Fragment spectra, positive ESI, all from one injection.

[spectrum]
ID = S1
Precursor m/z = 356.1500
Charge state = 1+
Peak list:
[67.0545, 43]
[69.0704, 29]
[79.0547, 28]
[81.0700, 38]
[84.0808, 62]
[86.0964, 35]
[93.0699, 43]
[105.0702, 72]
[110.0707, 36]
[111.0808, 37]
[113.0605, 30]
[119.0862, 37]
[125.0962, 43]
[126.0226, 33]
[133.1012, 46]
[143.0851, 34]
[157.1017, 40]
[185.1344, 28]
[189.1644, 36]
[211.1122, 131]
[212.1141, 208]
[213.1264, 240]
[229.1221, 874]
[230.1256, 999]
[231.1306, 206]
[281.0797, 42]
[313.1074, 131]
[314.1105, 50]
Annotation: Tentative composition C20H22NO5+. This scan alone may not settle the call. Observed at 3.6 min.

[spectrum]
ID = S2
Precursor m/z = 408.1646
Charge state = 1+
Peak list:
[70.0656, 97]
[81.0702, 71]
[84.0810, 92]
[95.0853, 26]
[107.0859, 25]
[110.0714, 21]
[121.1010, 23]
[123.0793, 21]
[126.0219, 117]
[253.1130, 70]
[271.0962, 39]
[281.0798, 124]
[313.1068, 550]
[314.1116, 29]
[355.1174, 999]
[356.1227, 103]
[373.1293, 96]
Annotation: C20H26NO8+; most likely C20H22O8 as [M+NH4]+. No structure assigned. Confidence 0.72. Observed at 3.6 min.
Possible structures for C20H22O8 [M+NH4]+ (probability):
  COc1cc(CCC(=O)O)cc(-c2cc(CCC(=O)O)cc(OC)c2O)c1O, p=43%
  COc1ccc(-c2c(C(=O)O)cc(OC)c(OC)c2OC)c(CCC(=O)O)c1, p=5%
  not listed, p=52%
Peak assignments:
  m/z 373.1293 C20H21O7+
  m/z 355.1174 C20H19O6+
  m/z 313.1068 C18H17O5+
  m/z 281.0798 C17H13O4+
  m/z 81.0702 C6H9+

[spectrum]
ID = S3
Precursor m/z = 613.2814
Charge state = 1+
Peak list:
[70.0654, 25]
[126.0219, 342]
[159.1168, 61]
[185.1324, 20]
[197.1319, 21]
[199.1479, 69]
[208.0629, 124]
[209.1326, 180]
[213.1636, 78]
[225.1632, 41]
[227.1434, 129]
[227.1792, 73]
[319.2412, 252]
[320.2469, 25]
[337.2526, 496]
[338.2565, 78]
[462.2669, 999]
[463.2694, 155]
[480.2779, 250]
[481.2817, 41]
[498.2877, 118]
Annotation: Composition C26H49N2O10S2+; not identified further. Likely class: Steroids and steroid derivatives. Confidence 0.99. Observed at 3.6 min.
Peak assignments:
  m/z 227.1792 C17H23+
  m/z 227.1434 C16H19O+
  m/z 225.1632 C17H21+
  m/z 213.1636 C16H21+
  m/z 199.1479 C15H19+
  m/z 159.1168 C12H15+
  m/z 126.0219 C2H8NO3S+

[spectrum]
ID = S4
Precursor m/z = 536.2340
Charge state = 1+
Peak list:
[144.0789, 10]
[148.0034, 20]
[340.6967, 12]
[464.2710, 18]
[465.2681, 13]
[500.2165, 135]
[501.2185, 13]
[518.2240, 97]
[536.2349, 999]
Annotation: Tentative composition C24H34N5O9+. This scan alone may not settle the call. Observed at 3.6 min.

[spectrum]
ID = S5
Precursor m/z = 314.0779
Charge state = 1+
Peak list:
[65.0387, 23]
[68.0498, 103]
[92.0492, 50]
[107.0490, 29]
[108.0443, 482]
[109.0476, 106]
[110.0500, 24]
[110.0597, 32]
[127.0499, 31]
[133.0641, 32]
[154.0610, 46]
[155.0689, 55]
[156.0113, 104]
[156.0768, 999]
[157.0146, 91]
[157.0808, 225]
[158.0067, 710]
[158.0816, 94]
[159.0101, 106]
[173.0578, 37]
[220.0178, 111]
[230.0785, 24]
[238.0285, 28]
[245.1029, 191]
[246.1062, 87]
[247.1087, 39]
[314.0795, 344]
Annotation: Fragments with one fitting formula: 156.0768 C6H10N3O2+, 108.0443 C6H6NO+, 68.0498 C4H6N+. Observed at 3.6 min.

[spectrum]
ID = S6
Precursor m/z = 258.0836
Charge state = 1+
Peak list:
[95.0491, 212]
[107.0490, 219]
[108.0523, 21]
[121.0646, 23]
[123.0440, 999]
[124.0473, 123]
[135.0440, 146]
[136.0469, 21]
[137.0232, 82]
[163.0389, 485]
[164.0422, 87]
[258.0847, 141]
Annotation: Likely Dihydrodaidzein, O=C1c2ccc(O)cc2OCC1c1ccc(O)cc1 (C15H12O4, [M+H]+). Likely class: Isoflavonoids. What was isolated is the M+1 isotope of that ion. Confidence 0.75. Observed at 3.7 min.

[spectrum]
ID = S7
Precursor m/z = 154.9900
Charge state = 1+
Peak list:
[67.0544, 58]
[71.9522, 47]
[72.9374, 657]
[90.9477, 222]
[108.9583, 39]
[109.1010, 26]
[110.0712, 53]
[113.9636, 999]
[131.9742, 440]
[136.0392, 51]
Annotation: Reads as inorganic or metal-containing ion. Confidence 0.80. Observed at 3.7 min.

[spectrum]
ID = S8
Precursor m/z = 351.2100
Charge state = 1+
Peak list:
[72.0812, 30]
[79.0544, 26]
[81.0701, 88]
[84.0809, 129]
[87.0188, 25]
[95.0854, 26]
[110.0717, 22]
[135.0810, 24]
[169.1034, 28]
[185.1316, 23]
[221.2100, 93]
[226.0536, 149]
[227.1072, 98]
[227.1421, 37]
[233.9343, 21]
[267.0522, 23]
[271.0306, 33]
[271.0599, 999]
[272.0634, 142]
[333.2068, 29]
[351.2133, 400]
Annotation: Fragments with one fitting formula: 84.0809 C5H10N+, 81.0701 C6H9+. Observed at 3.7 min.

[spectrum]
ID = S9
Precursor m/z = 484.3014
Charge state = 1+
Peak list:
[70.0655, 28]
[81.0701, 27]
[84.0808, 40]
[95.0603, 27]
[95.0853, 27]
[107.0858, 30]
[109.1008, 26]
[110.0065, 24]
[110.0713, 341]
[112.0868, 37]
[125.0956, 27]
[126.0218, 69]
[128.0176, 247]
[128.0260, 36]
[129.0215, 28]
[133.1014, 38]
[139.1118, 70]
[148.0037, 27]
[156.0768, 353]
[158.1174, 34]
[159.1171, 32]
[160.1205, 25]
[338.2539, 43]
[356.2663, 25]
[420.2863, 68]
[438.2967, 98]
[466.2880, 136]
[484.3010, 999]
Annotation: C24H42N3O7+; most likely C24H41N3O7 as [M+H]+. No structure assigned. Likely class: Carboxylic acids and derivatives. This scan alone may not settle the call. Confidence 0.77. Observed at 3.7 min.
Peak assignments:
  m/z 484.3010 C24H42N3O7+ (precursor)
  m/z 438.2967 C23H40N3O5+
  m/z 420.2863 C23H38N3O4+
  m/z 338.2539 C16H36NO6+
  m/z 159.1171 C12H15+
  m/z 158.1174 C8H16NO2+
  m/z 156.0768 C6H10N3O2+
  m/z 139.1118 C9H15O+
  m/z 133.1014 C10H13+
  m/z 125.0956 C8H13O+
  m/z 112.0868 C5H10N3+
  m/z 110.0713 C5H8N3+
  m/z 109.1008 C8H13+
  m/z 107.0858 C8H11+
  m/z 95.0853 C7H11+
  m/z 95.0603 C5H7N2+
  m/z 84.0808 C5H10N+
  m/z 81.0701 C6H9+
  m/z 70.0655 C4H8N+

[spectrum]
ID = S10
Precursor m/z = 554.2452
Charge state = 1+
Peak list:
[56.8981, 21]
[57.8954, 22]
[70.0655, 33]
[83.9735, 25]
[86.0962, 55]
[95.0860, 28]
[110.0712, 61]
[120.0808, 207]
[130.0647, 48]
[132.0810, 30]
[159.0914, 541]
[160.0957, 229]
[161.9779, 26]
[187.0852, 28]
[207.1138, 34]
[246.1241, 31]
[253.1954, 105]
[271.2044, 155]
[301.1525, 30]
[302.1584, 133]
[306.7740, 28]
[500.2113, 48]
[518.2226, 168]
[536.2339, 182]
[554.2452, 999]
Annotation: Neutral losses: H2O to 536.2339. Fragments with one fitting formula: 159.0914 C10H11N2+, 132.0810 C9H10N+, 130.0647 C9H8N+, 120.0808 C8H10N+, 110.0712 C5H8N3+, 95.0860 C7H11+, 86.0962 C5H12N+, 70.0655 C4H8N+. Commonly read as 159.0914 (tryptophan immonium), 120.0808 (phenylalanine immonium), though other structures fit. Ranked ion formulas (unconfirmed): C24H36N5O10+ 0.09. Observed at 3.7 min.

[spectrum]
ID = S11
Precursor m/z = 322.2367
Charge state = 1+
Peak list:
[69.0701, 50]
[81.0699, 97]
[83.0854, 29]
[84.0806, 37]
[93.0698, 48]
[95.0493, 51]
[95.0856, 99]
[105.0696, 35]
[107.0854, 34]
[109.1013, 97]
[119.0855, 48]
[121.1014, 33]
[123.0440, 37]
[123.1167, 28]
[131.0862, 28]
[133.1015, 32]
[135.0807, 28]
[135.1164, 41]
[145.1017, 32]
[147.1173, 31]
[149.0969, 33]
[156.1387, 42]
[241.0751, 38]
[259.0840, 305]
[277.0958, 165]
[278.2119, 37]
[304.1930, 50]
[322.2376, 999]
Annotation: Composition C19H32NO3+; not identified further. This scan alone may not settle the call. Confidence 0.94. Observed at 3.7 min.
Peak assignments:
  m/z 322.2376 C19H32NO3+ (precursor)
  m/z 278.2119 C17H28NO2+
  m/z 156.1387 C9H18NO+
  m/z 149.0969 C10H13O+
  m/z 147.1173 C11H15+
  m/z 145.1017 C11H13+
  m/z 135.1164 C10H15+
  m/z 135.0807 C9H11O+
  m/z 133.1015 C10H13+
  m/z 131.0862 C10H11+
  m/z 123.1167 C9H15+
  m/z 123.0440 C7H7O2+
  m/z 121.1014 C9H13+
  m/z 119.0855 C9H11+
  m/z 109.1013 C8H13+
  m/z 107.0854 C8H11+
  m/z 105.0696 C8H9+
  m/z 95.0856 C7H11+
  m/z 95.0493 C6H7O+
  m/z 93.0698 C7H9+
  m/z 83.0854 C6H11+
  m/z 81.0699 C6H9+
  m/z 69.0701 C5H9+

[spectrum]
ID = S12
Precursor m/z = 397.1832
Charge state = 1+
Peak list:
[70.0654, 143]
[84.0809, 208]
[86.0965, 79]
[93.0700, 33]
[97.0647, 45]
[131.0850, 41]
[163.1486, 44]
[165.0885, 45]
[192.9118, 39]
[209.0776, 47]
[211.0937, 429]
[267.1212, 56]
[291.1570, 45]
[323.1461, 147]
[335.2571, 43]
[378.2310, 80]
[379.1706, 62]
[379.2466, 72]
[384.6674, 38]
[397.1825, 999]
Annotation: Fragments with one fitting formula: 163.1486 C12H19+, 131.0850 C10H11+, 97.0647 C6H9O+, 93.0700 C7H9+, 86.0965 C5H12N+, 84.0809 C5H10N+, 70.0654 C4H8N+. Commonly read as 86.0965 (leucine or isoleucine immonium), 84.0809 (lysine or pipecolate immonium), 70.0654 (proline immonium), though other structures fit. Observed at 3.7 min.

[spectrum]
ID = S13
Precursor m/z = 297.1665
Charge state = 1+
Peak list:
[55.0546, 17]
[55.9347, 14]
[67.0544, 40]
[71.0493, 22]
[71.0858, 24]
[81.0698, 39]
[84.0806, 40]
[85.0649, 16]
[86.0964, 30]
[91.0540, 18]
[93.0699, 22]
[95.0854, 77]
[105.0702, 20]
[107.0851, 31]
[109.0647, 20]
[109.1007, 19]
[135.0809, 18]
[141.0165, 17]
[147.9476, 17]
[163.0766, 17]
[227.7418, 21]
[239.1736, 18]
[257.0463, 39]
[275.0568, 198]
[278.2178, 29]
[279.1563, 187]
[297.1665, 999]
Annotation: Neutral losses: H2O to 279.1563. Fragments with one fitting formula: 109.1007 C8H13+, 107.0851 C8H11+, 105.0702 C8H9+, 95.0854 C7H11+, 93.0699 C7H9+, 91.0540 C7H7+, 86.0964 C5H12N+, 85.0649 C5H9O+, 84.0806 C5H10N+, 81.0698 C6H9+, 71.0858 C5H11+, 71.0493 C4H7O+, 67.0544 C5H7+, 55.0546 C4H7+. Commonly read as 86.0964 (leucine or isoleucine immonium), 84.0806 (lysine or pipecolate immonium), though other structures fit. Observed at 3.7 min.

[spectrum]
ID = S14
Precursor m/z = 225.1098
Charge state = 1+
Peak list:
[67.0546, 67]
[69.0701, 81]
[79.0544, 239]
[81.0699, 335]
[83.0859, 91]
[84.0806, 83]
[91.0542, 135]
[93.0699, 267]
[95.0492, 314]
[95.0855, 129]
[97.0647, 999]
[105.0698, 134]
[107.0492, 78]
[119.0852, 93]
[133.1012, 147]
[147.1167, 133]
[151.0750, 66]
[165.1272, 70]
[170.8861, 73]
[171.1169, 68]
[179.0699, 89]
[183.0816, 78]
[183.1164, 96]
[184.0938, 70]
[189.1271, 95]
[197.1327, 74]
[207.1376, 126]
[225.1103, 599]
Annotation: Tentative composition C10H18NaO4+. Confidence 0.59. Observed at 3.7 min.
Possible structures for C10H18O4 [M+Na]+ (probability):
  Sebacic acid, O=C(O)CCCCCCCCC(=O)O, p=12%
  not listed, p=88%
Peak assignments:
  m/z 225.1103 C10H18NaO4+ (precursor)
  m/z 151.0750 C9H11O2+
  m/z 133.1012 C10H13+
  m/z 119.0852 C9H11+
  m/z 107.0492 C7H7O+
  m/z 105.0698 C8H9+
  m/z 97.0647 C6H9O+
  m/z 95.0855 C7H11+
  m/z 95.0492 C6H7O+
  m/z 93.0699 C7H9+
  m/z 91.0542 C7H7+
  m/z 83.0859 C6H11+
  m/z 81.0699 C6H9+
  m/z 79.0544 C6H7+
  m/z 69.0701 C5H9+
  m/z 67.0546 C5H7+

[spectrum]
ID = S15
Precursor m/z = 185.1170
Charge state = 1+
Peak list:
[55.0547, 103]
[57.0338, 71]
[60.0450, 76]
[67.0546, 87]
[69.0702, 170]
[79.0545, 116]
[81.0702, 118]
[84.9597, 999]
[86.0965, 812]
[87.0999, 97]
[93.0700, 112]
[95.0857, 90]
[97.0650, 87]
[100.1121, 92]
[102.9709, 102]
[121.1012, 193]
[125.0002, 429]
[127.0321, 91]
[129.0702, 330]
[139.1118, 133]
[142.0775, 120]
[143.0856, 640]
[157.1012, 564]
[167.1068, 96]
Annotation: Neutral losses: CH2O2 to 139.1118, CH2O2 + H2O to 121.1012. Fragments with one fitting formula: 139.1118 C9H15O+, 121.1012 C9H13+, 97.0650 C6H9O+, 95.0857 C7H11+, 93.0700 C7H9+, 81.0702 C6H9+, 79.0545 C6H7+, 69.0702 C5H9+, 67.0546 C5H7+, 57.0338 C3H5O+, 55.0547 C4H7+. Observed at 3.7 min.

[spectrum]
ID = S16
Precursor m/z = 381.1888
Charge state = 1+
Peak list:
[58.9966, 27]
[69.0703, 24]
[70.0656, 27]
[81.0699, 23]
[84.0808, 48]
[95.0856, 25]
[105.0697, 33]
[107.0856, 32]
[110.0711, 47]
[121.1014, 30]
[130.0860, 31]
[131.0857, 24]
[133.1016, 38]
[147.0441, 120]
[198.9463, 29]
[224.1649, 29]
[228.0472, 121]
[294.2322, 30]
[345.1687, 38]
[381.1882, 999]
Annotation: Neutral losses: 2 H2O to 345.1687. Fragments with one fitting formula: 133.1016 C10H13+, 131.0857 C10H11+, 130.0860 C6H12NO2+, 121.1014 C9H13+, 110.0711 C5H8N3+, 107.0856 C8H11+, 105.0697 C8H9+, 95.0856 C7H11+, 84.0808 C5H10N+, 81.0699 C6H9+, 70.0656 C4H8N+, 69.0703 C5H9+. Commonly read as 110.0711 (histidine immonium), 84.0808 (lysine or pipecolate immonium), 70.0656 (proline immonium), though other structures fit. Observed at 3.7 min.

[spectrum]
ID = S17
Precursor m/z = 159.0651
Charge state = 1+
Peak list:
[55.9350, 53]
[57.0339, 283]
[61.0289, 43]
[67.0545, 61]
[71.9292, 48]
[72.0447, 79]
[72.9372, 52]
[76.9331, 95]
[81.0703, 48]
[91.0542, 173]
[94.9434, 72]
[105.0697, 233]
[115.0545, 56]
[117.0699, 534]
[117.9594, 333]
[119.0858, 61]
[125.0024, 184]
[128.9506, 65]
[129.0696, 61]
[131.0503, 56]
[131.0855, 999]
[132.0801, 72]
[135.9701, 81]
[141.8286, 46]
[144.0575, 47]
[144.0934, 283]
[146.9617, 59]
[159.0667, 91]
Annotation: Tentative composition C7H11O4+. This scan alone may not settle the call. Observed at 3.7 min.

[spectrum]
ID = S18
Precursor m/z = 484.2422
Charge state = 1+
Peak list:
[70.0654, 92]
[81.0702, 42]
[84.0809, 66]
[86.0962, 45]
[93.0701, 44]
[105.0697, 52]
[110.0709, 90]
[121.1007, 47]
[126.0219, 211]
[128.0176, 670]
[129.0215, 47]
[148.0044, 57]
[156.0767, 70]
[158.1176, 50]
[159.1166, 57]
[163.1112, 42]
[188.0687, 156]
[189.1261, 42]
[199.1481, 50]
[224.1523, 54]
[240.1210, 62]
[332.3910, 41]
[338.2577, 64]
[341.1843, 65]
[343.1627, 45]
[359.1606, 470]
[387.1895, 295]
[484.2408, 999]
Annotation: Fragments with one fitting formula: 159.1166 C12H15+, 158.1176 C8H16NO2+, 156.0767 C6H10N3O2+, 121.1007 C9H13+, 110.0709 C5H8N3+, 105.0697 C8H9+, 93.0701 C7H9+, 86.0962 C5H12N+, 84.0809 C5H10N+, 81.0702 C6H9+, 70.0654 C4H8N+. Observed at 3.7 min.

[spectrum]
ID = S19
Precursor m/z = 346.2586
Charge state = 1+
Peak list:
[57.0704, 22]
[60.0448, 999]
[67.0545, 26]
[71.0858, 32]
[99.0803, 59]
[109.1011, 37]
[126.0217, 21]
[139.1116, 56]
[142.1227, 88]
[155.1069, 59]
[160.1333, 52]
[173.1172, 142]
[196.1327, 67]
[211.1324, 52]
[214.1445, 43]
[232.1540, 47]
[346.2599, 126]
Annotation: Tentative composition C18H36NO5+. This scan alone may not settle the call. Confidence 0.70. Observed at 3.8 min.
Peak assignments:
  m/z 346.2599 C18H36NO5+ (precursor)
  m/z 232.1540 C11H22NO4+
  m/z 214.1445 C11H20NO3+
  m/z 173.1172 C9H17O3+
  m/z 160.1333 C8H18NO2+
  m/z 155.1069 C9H15O2+
  m/z 142.1227 C8H16NO+
  m/z 139.1116 C9H15O+
  m/z 99.0803 C6H11O+
  m/z 60.0448 C2H6NO+

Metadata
Organism or sample type: Mus musculus
Acquired on: Q Exactive
Extract: methanol-water (1:1)
Material: stool
Latitude and longitude as deposited: 42.06 N, 87.67 W
Strain: C57BL/6N
Method: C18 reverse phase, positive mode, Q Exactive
Treatment: MV
Time: post stress
Sleep: ad libitum
Dataset: ONR Primary - Stool
Tags: sleep, GNPS, ONR, Stool, Metabolomics
MassIVE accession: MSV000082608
